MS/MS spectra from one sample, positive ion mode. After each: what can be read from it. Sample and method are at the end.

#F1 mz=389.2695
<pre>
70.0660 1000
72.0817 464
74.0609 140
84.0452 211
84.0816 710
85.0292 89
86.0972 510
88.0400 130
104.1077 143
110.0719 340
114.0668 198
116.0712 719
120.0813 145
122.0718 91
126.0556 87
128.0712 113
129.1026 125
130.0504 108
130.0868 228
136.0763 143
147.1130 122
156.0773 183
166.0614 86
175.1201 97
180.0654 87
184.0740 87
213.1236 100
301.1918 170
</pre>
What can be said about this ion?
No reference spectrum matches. Formula: undetermined. Low-mass fragments fit 156.0773 C6H10N3O2+, 147.1130 C6H15N2O2+, 136.0763 C8H10NO+, 130.0868 C6H12NO2+, 130.0504 C5H8NO3+, 128.0712 C6H10NO2+, 126.0556 C6H8NO2+, 122.0718 C6H8N3+, 120.0813 C8H10N+, 116.0712 C5H10NO2+, 104.1077 C5H14NO+, 88.0400 C3H6NO2+, 86.0972 C5H12N+, 85.0292 C4H5O2+, 84.0816 C5H10N+, 84.0452 C4H6NO+, 74.0609 C3H8NO+, 72.0817 C4H10N+, 70.0660 C4H8N+. Often a marker: 84.0816 (lysine or pipecolate immonium), 84.0452 (glutamate or glutamine fragment), 70.0660 (proline immonium); isomers are possible. tR 492 s.

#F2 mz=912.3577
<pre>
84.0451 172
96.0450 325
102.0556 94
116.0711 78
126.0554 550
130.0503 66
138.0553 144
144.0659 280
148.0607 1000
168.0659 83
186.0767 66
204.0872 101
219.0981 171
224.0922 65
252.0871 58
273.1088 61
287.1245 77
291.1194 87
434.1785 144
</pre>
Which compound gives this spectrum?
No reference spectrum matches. Formula: undetermined. Low-mass fragments fit 144.0659 C6H10NO3+, 130.0503 C5H8NO3+, 116.0711 C5H10NO2+, 102.0556 C4H8NO2+, 96.0450 C5H6NO+, 84.0451 C4H6NO+. Often a marker: 84.0451 (glutamate or glutamine fragment); isomers are possible. tR 491 s.

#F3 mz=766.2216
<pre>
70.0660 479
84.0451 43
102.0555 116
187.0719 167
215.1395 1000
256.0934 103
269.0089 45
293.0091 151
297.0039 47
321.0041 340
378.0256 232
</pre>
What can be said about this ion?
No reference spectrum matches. Formula: undetermined. Low-mass fragments fit 102.0555 C4H8NO2+, 70.0660 C4H8N+. Often a marker: 70.0660 (proline immonium); isomers are possible. tR 490 s.

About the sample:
Organism: Mus musculus
MS platform: Q-Exactive
Study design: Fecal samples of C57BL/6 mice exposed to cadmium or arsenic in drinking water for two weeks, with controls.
Sample metadata: medium: drinking water; strain: C57BL/6; method: nanoLC Q-Exactive positive DDA; material: feces; time: 2 weeks exposure
Title: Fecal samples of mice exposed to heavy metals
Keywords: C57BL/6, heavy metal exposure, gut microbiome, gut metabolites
